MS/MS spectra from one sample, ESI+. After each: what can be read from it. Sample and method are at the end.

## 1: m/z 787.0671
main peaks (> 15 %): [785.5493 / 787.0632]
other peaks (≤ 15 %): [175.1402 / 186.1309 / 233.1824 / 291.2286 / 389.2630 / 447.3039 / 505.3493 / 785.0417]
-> Not annotated. Observed at 9.5 min.

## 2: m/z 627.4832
main peaks (> 15 %): [121.1020 [C9H13+] / 135.1184 [C10H15+] / 147.1189 / 259.2083 [C18H27O+] / 277.2174 [C18H29O2+] / 278.2222 / 279.2311 [C18H31O2+] / 295.2280 [C18H31O3+] / 313.2385 [C18H33O4+] / 624.0341]
-> Likely formula C36H66O8 ([M+H]+, ion C36H67O8+). Observed at 7.1 min.

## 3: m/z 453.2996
main peaks (> 15 %): [95.0860 [C7H11+] / 107.0852 [C8H11+] / 111.0805 [C7H11O+] / 121.1031 / 123.0809 [C8H11O+] / 135.1171 [C10H15+] / 147.1187 / 149.1328 [C11H17+] / 161.1330 [C12H17+] / 175.1490 [C13H19+]]
-> Best ion formula, uncertain: C29H41O4+. Observed at 6.5 min.

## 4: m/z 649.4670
main peaks (> 15 %): [649.4662 [C36H66NaO8+ (precursor)]]
other peaks (≤ 15 %): [278.2206 / 335.2213 / 337.2381 / 353.2356 [C20H33O5+] / 355.2285 [C23H31O3+] / 647.4448]
-> Best ion formula, uncertain: C36H66NaO8+. Observed at 7.1 min.

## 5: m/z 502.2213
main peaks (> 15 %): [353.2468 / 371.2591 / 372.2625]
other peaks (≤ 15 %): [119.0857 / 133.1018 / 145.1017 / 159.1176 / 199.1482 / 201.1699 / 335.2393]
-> Fragments with one fitting formula: 159.1176 C12H15+, 145.1017 C11H13+, 133.1018 C10H13+, 119.0857 C9H11+. Observed at 4.8 min.

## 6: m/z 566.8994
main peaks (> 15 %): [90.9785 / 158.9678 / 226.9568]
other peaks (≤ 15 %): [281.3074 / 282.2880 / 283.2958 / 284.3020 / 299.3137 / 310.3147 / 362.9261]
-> Reads as inorganic or metal-containing ion. Observed at 10.4 min.

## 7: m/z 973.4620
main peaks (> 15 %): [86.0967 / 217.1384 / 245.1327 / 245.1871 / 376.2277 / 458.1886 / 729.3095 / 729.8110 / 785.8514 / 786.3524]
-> Fragments with one fitting formula: 86.0967 C5H12N+. Observed at 4.5 min.

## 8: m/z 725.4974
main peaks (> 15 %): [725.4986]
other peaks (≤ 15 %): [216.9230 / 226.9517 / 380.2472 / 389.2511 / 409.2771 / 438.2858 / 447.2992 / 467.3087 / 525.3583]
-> No confident match or formula. Observed at 12.1 min.

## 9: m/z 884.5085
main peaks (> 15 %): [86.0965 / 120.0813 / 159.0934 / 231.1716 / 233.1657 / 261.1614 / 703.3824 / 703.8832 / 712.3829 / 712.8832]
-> Fragments with one fitting formula: 120.0813 C8H10N+, 86.0965 C5H12N+. Observed at 4.9 min.

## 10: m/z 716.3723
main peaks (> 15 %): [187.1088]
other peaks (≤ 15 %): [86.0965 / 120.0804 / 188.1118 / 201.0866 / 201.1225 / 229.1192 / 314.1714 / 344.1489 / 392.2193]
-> Fragments with one fitting formula: 86.0965 C5H12N+. Observed at 4.4 min.

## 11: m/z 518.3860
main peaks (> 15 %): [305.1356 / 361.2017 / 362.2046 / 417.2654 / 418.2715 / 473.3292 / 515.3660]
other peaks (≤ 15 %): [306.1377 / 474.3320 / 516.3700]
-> Neutral losses: C2H7N to 473.3292. Candidate ion formulas, none certain: C31H52NO5+ (score 0.58, explains 69%). If C31H52NO5+: fragment formulas: 473.3292 C29H45O5+, 417.2654 C25H37O5+, 361.2017 C21H29O5+. Observed at 9.3 min.

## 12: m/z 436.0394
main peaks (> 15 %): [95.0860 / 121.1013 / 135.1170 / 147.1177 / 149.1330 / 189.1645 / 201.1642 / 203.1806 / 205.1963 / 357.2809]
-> Fragments with one fitting formula: 149.1330 C11H17+, 147.1177 C11H15+, 135.1170 C10H15+, 121.1013 C9H13+, 95.0860 C7H11+. Observed at 6.1 min.

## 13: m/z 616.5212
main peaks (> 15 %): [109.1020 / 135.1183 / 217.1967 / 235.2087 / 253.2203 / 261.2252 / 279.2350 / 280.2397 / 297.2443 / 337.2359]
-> Best ion formula, uncertain: C35H70NO7+. Observed at 8.2 min.

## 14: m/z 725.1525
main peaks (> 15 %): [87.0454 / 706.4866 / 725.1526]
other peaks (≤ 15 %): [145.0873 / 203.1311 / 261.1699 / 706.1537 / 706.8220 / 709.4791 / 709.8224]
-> Fragments with one fitting formula: 145.0873 C7H13O3+, 87.0454 C4H7O2+. Observed at 11.8 min.

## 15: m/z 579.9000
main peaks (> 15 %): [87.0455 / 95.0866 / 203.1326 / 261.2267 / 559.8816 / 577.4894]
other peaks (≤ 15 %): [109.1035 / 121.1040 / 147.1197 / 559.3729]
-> Fragments with one fitting formula: 95.0866 C7H11+, 87.0455 C4H7O2+. Observed at 8.9 min.

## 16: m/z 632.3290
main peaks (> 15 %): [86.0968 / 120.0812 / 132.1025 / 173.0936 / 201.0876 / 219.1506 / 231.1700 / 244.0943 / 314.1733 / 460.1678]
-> Fragments with one fitting formula: 120.0812 C8H10N+, 86.0968 C5H12N+. Observed at 4.5 min.

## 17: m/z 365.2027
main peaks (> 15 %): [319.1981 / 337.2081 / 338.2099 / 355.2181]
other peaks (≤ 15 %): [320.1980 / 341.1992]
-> Neutral losses: CO to 337.2081, CH2O2 to 319.1981. Observed at 8.1 min.

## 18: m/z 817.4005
main peaks (> 15 %): [361.0380 / 817.3986 [C41H62NaO15+ (precursor)]]
other peaks (≤ 15 %): [199.0213 / 203.0175 [C5H8NaO7+] / 205.1968 [C15H25+] / 241.0337 / 362.0431 / 395.0161 / 413.0219 / 815.3812]
-> Tentatively Betavulgaroside IV, CC1(C)CCC2(C(=O)O)CCC3(C)C(=CCC4C5(C)CCC(OC6OC(C(=O)O)C(O)C(OC(OCC(=O)O)C(O)C(=O)O)C6O)C(C)(C)C5CCC43C)C2C1 or a related isomer (C41H62O15, [M+Na]+). Likely class: Prenol lipids. Observed at 6.1 min.
Possible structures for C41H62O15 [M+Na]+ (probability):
  Betavulgaroside IV, CC1(C)CCC2(C(=O)O)CCC3(C)C(=CCC4C5(C)CCC(OC6OC(C(=O)O)C(O)C(OC(OCC(=O)O)C(O)C(=O)O)C6O)C(C)(C)C5CCC43C)C2C1 (0.68)
  none of these (0.32)

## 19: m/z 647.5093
main peaks (> 15 %): [261.2215 [C18H29O+] / 279.2332 [C18H31O2+] / 297.2436 [C18H33O3+]]
other peaks (≤ 15 %): [95.0855 [C7H11+] / 109.1021 [C8H13+] / 135.1170 [C10H15+] / 243.2133 [C18H27+] / 262.2245 / 280.2347 / 298.2477]
-> Best ion formula, uncertain: C36H71O9+. Observed at 6.1 min.

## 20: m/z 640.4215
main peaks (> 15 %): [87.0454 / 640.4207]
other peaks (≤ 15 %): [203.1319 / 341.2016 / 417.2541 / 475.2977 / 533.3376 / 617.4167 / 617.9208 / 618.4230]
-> Fragments with one fitting formula: 87.0454 C4H7O2+. Observed at 9.2 min.

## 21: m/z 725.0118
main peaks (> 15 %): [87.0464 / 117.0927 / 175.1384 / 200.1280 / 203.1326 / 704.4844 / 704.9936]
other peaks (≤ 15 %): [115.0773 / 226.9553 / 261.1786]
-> Not annotated. Observed at 9.4 min.

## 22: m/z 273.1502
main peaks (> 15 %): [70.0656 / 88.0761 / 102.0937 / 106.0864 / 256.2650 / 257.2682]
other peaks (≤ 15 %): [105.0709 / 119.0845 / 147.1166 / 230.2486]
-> Fragments with one fitting formula: 105.0709 C8H9+, 70.0656 C4H8N+. Observed at 5.4 min.

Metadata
Organism: Mus musculus
Mass spectrometer: maXis
Study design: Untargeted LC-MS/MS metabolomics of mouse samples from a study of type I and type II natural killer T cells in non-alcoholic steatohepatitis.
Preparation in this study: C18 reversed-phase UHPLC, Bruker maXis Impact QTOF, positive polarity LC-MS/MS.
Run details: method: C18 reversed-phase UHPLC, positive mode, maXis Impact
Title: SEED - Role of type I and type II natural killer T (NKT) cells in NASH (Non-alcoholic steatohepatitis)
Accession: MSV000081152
